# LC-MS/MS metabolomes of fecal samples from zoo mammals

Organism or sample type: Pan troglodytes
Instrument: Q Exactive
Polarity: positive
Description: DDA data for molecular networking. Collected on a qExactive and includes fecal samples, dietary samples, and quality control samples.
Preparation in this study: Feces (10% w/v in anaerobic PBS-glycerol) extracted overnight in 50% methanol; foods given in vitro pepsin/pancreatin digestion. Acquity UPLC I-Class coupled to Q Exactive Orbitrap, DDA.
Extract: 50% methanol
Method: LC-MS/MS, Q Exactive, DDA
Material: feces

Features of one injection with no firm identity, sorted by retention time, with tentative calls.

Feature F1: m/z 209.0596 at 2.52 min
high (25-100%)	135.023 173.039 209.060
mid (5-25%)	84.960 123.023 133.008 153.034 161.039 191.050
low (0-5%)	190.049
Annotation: Neutral losses: H2O to 191.050, 2 H2O to 173.039.

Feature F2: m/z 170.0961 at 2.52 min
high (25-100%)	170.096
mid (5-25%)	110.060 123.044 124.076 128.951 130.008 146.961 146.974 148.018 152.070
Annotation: Best ion formula, uncertain: C12H12N+.

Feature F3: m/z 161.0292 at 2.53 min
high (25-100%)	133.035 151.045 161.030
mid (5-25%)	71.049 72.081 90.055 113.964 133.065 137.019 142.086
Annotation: Neutral losses: CO to 133.035. Low-mass fragments fit 90.055 C3H8NO2+.

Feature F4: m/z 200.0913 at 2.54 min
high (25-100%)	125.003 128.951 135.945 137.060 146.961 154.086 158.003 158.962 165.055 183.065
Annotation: Fragments: 183.065 C9H11O4+, 165.055 C9H9O3+. Best ion formula, uncertain: C9H14NO4+. Some main peaks are unassigned, so the spectrum may be mixed.

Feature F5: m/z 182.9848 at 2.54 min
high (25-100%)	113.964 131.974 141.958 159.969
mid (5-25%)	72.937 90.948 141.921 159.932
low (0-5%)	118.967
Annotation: Likely inorganic or metal-containing ion.

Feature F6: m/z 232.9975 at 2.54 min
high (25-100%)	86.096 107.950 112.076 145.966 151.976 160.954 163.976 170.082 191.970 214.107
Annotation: Likely iron adduct ion: FeC6H11NO5+.

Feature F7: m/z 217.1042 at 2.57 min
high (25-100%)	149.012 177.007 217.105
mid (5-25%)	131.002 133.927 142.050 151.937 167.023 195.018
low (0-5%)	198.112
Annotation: Best ion formula, uncertain: C8H18NaO5+. This ion alone may not settle the call.

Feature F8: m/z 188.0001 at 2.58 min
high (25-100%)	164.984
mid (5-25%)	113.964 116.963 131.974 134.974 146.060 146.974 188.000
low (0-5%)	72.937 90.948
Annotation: Likely inorganic or metal-containing ion.
